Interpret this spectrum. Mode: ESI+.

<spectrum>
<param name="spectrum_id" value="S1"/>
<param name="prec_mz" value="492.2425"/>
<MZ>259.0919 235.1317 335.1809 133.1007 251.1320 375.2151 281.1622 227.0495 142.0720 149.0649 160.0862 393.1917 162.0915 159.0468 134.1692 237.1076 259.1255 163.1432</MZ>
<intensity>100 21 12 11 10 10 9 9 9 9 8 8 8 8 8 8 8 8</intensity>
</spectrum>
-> Small ions: 163.1432 C7H19N2O2+, 160.0862 C9H10N3+, 133.1007 C10H13+. It comes off at 307 s.

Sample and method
Organism: Homo sapiens
Mass spectrometer: maXis
Study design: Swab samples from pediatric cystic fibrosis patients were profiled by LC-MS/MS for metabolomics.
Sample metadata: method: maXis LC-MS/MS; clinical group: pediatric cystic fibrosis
Title: Pediatric CF samples
